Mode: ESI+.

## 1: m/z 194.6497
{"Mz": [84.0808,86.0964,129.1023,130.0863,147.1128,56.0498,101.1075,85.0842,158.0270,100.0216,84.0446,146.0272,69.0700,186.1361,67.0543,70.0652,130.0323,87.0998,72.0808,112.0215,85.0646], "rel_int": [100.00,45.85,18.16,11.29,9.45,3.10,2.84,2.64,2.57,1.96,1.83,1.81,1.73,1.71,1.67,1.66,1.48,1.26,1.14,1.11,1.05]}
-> Unassigned. It comes off at 0.4 min.

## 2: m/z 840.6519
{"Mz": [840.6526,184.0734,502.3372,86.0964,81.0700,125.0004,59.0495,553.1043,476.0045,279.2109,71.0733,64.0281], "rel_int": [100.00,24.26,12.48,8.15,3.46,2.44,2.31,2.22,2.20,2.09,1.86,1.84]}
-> By mass alone: 86.0964 C5H12N+, 81.0700 C6H9+, 59.0495 C3H7O+. It comes off at 4.3 min.

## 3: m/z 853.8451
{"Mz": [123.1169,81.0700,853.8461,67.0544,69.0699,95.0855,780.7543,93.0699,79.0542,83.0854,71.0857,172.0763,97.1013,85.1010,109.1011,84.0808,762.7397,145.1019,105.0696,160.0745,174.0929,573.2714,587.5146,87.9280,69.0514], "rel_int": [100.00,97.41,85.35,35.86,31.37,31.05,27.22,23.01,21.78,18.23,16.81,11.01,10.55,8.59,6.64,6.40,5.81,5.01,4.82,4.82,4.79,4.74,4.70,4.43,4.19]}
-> By mass alone: 145.1019 C11H13+, 123.1169 C9H15+, 109.1011 C8H13+, 97.1013 C7H13+, 95.0855 C7H11+, 93.0699 C7H9+, 85.1010 C6H13+, 84.0808 C5H10N+, 83.0854 C6H11+, 81.0700 C6H9+, 79.0542 C6H7+, 71.0857 C5H11+, 69.0699 C5H9+, 67.0544 C5H7+. It comes off at 5.4 min.

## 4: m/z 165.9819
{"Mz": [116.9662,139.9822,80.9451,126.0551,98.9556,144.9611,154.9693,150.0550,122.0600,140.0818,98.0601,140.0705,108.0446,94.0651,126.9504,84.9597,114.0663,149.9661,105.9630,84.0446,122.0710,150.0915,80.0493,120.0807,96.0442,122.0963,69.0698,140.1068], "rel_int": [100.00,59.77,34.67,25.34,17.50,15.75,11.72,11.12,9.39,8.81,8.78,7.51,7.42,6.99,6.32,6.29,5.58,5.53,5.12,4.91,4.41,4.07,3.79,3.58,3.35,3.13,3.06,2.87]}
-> No annotation. It comes off at 2.0 min.

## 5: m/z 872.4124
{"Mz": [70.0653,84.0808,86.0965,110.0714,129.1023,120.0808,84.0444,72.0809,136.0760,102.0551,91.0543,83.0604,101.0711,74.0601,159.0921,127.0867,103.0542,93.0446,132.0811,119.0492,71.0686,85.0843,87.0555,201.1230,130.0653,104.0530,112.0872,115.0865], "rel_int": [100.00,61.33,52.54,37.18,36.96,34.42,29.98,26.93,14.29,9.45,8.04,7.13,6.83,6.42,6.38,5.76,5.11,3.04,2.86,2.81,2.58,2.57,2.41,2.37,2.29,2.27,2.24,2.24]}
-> By mass alone: 159.0921 C10H11N2+, 136.0760 C8H10NO+, 129.1023 C6H13N2O+, 127.0867 C6H11N2O+, 120.0808 C8H10N+, 110.0714 C5H8N3+, 103.0542 C8H7+, 102.0551 C4H8NO2+, 101.0711 C4H9N2O+, 91.0543 C7H7+, 86.0965 C5H12N+, 84.0808 C5H10N+, 84.0444 C4H6NO+, 83.0604 C4H7N2+, 74.0601 C3H8NO+, 72.0809 C4H10N+, 70.0653 C4H8N+. Often a marker: 120.0808 (phenylalanine immonium), 110.0714 (histidine immonium), 86.0965 (leucine or isoleucine immonium); isomers are possible. It comes off at 6.0 min.

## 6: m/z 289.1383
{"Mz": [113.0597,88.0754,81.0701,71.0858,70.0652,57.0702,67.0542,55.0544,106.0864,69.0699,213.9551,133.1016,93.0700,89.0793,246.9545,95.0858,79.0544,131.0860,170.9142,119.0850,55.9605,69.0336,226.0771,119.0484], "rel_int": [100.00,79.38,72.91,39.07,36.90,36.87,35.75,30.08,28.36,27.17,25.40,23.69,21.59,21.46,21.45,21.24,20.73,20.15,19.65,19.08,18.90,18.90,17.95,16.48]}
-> Candidate ion formulas, none certain: C12H21N2O6+, score 0.12. By mass alone: 133.1016 C10H13+, 131.0860 C10H11+, 119.0850 C9H11+, 113.0597 C6H9O2+, 106.0864 C4H12NO2+, 95.0858 C7H11+, 93.0700 C7H9+, 88.0754 C4H10NO+, 81.0701 C6H9+, 79.0544 C6H7+, 71.0858 C5H11+, 70.0652 C4H8N+, 69.0699 C5H9+, 69.0336 C4H5O+, 67.0542 C5H7+, 57.0702 C4H9+, 55.0544 C4H7+. Often a marker: 70.0652 (proline immonium); isomers are possible. It comes off at 3.1 min.

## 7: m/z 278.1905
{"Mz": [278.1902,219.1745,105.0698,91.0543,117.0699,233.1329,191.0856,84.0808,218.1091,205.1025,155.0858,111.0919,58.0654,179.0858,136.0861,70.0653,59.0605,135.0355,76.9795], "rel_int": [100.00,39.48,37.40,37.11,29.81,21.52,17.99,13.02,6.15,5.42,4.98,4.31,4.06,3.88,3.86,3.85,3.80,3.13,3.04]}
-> Composition C20H24N+; not identified further. Likely class: Dibenzocycloheptenes. It comes off at 5.2 min.
Peak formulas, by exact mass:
- 58.0654 C3H8N+
- 70.0653 C4H8N+
- 84.0808 C5H10N+
- 91.0543 C7H7+
- 105.0698 C8H9+
- 117.0699 C9H9+
- 155.0858 C12H11+
- 179.0858 C14H11+ (loss of C6H13N)
- 191.0856 C15H11+ (loss of C5H13N)
- 218.1091 C17H14+•
- 233.1329 C18H17+ (loss of C2H7N)
- 278.1902 C20H24N+ (precursor)

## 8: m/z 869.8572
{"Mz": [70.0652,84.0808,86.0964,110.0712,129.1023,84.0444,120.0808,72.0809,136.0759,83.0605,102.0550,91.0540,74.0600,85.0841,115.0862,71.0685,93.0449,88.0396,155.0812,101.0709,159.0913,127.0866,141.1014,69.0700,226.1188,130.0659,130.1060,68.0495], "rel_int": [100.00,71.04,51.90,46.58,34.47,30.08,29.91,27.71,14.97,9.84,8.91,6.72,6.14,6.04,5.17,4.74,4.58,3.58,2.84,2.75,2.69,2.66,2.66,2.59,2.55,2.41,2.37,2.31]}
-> By mass alone: 136.0759 C8H10NO+, 129.1023 C6H13N2O+, 120.0808 C8H10N+, 115.0862 C5H11N2O+, 110.0712 C5H8N3+, 102.0550 C4H8NO2+, 91.0540 C7H7+, 86.0964 C5H12N+, 84.0808 C5H10N+, 84.0444 C4H6NO+, 83.0605 C4H7N2+, 74.0600 C3H8NO+, 72.0809 C4H10N+, 70.0652 C4H8N+. Often a marker: 120.0808 (phenylalanine immonium), 110.0712 (histidine immonium), 86.0964 (leucine or isoleucine immonium); isomers are possible. It comes off at 6.1 min.

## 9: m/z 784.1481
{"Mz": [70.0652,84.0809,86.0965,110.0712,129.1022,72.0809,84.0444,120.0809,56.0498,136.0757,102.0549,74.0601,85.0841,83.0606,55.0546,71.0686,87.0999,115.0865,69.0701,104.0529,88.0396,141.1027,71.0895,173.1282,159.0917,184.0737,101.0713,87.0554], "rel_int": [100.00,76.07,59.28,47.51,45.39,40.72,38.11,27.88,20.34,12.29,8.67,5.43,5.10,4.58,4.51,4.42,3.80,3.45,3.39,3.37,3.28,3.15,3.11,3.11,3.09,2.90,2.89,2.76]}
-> By mass alone: 136.0757 C8H10NO+, 129.1022 C6H13N2O+, 120.0809 C8H10N+, 110.0712 C5H8N3+, 102.0549 C4H8NO2+, 86.0965 C5H12N+, 84.0809 C5H10N+, 84.0444 C4H6NO+, 74.0601 C3H8NO+, 72.0809 C4H10N+, 70.0652 C4H8N+, 56.0498 C3H6N+. Often a marker: 120.0809 (phenylalanine immonium), 110.0712 (histidine immonium), 84.0809 (lysine or pipecolate immonium); isomers are possible. It comes off at 6.2 min.

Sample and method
Organism or sample type: Mus musculus
Mass spectrometer: Q Exactive
Treatment: uninfected control
Material: large intestine tissue
Time: 89 days post infection
Method: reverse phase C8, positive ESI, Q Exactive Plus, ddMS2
Setting: 5 cm from anus
Health: healthy
Project: Mice GIMap Large-Intestine Positive
Repository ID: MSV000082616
